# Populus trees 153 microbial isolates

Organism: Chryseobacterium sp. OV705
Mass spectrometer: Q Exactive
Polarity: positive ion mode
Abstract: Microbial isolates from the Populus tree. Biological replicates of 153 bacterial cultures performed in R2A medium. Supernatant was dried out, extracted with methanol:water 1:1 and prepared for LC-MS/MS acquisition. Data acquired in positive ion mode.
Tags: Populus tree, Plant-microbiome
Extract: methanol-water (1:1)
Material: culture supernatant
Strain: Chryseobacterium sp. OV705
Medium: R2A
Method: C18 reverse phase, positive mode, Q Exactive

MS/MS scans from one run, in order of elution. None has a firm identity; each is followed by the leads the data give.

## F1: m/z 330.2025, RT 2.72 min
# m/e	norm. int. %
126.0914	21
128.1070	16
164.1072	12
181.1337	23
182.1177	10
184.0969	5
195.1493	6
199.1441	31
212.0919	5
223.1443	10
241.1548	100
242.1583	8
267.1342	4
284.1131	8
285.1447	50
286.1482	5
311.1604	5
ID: Tentative composition C15H28N3O5+.
Peak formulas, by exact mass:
126.0914 C7H12NO+
128.1070 C7H14NO+
164.1072 C10H14NO+ (C5H14N2O4 lost)
181.1337 C10H17N2O+ (C5H11NO4 lost)
182.1177 C10H16NO2+ (C5H12N2O3 lost)
184.0969 C9H14NO3+ (C6H14N2O2 lost)
195.1493 C11H19N2O+ (C4H9NO4 lost)
199.1441 C10H19N2O2+ (C5H9NO3 lost)
212.0919 C10H14NO4+ (C5H14N2O lost)
223.1443 C12H19N2O2+ (C3H9NO3 lost)
241.1548 C12H21N2O3+ (C3H7NO2 lost)
285.1447 C13H21N2O5+ (C2H7N lost)

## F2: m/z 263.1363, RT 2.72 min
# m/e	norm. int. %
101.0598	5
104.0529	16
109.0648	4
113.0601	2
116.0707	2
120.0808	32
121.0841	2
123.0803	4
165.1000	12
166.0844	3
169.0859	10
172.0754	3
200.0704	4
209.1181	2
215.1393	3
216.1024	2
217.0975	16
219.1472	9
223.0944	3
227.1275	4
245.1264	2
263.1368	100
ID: Precursor loses CO2 to 219.1472. Low-mass fragments fit 123.0803 C8H11O+, 120.0808 C8H10N+, 116.0707 C5H10NO2+, 113.0601 C6H9O2+, 109.0648 C7H9O+, 101.0598 C5H9O2+.

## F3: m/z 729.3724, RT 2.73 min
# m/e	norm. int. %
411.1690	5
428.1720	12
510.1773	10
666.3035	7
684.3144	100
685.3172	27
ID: Precursor loses C2H7N to 684.3144. Candidate ion formulas, none certain: C37H58KN2O10+, score 0.13; C40H54N2NaO9+, score 0.11.

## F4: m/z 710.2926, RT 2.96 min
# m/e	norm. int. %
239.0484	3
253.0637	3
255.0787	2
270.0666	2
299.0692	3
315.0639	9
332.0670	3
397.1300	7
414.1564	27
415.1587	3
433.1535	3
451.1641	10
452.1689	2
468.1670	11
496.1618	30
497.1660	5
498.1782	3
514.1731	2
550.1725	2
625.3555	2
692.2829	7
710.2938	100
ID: Precursor loses H2O to 692.2829. Candidate ion formulas, none certain: C36H44N3O12+, score 0.35.

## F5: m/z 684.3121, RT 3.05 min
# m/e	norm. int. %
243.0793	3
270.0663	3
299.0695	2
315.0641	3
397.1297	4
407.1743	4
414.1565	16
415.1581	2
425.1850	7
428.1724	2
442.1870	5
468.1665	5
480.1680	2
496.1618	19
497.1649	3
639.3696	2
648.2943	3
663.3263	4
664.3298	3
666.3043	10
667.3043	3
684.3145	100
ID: Candidate ion formulas, none certain: C35H46N3O11+, score 0.20.

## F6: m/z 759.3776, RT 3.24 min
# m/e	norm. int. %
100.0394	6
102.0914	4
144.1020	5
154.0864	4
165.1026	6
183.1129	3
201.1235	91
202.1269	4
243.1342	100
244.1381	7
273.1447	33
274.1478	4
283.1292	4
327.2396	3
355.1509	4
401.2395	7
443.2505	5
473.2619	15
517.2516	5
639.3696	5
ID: Tentative composition C32H64KO17+. This ion alone may not settle the call.

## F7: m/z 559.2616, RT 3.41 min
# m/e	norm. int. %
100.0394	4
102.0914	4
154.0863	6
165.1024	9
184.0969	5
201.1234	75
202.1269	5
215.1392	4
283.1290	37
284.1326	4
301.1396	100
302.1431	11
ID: Low-mass fragments fit 165.1024 C9H13N2O+, 154.0863 C8H12NO2+. Candidate ion formulas, none certain: C24H39N4O11+, score 0.35.

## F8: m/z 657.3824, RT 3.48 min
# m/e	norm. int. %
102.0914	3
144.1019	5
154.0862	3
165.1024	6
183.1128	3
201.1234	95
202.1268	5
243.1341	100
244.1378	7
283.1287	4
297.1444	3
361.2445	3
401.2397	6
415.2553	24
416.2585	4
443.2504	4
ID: Tentative composition C30H53N6O10+.
Peak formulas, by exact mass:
144.1019 C7H14NO2+
165.1024 C9H13N2O+
201.1234 C9H17N2O3+
243.1341 C11H19N2O4+
283.1287 C13H19N2O5+

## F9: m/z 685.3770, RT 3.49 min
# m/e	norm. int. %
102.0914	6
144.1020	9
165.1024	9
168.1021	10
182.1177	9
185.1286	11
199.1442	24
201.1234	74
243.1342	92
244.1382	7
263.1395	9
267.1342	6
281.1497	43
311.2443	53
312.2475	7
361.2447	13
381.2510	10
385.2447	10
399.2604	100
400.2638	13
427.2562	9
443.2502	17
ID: C31H53N6O11+; most likely C31H52N6O11 as [M+H]+. No structure assigned.
Peak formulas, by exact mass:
102.0914 C5H12NO+
144.1020 C7H14NO2+
165.1024 C9H13N2O+
168.1021 C9H14NO2+
182.1177 C10H16NO2+
185.1286 C9H17N2O2+
199.1442 C10H19N2O2+
201.1234 C9H17N2O3+
243.1342 C11H19N2O4+
263.1395 C14H19N2O3+
267.1342 C13H19N2O4+
281.1497 C14H21N2O4+
311.2443 C16H31N4O2+
361.2447 C16H33N4O5+
381.2510 C19H33N4O4+
427.2562 C20H35N4O6+

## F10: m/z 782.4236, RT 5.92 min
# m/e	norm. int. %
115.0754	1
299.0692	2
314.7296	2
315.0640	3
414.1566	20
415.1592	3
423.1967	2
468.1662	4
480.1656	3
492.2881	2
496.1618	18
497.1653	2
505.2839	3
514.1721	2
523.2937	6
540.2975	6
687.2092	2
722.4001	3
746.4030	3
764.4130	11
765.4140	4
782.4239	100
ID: Precursor loses H2O to 764.4130, 2 H2O to 746.4030. Low-mass fragments fit 115.0754 C6H11O2+.

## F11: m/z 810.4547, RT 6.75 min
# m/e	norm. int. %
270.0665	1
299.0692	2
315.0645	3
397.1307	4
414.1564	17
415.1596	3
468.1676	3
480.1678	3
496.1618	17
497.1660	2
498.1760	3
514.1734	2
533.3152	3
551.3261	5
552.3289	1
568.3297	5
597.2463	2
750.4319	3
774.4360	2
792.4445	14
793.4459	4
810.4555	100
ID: Precursor loses H2O to 792.4445, 2 H2O to 774.4360, C2H4O2 to 750.4319.

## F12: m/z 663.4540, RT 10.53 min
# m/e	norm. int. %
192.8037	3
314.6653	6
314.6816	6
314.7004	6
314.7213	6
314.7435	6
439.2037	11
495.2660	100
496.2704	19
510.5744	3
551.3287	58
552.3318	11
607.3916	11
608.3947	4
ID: Likely Tris(2,4-di-tert-butylphenyl)phosphate, CC(C)(C)c1ccc(OP(=O)(Oc2ccc(C(C)(C)C)cc2C(C)(C)C)Oc2ccc(C(C)(C)C)cc2C(C)(C)C)c(C(C)(C)C)c1 (C42H63O4P, [M+H]+).
Chance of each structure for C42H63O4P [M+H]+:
Tris(2,4-di-tert-butylphenyl)phosphate, CC(C)(C)c1ccc(OP(=O)(Oc2ccc(C(C)(C)C)cc2C(C)(C)C)Oc2ccc(C(C)(C)C)cc2C(C)(C)C)c(C(C)(C)C)c1: 80%
not listed: 20%
Peak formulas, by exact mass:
439.2037 C26H32O4P+
495.2660 C30H40O4P+ (C12H24 lost)
551.3287 C34H48O4P+ (C8H16 lost)
607.3916 C38H56O4P+ (C4H8 lost)
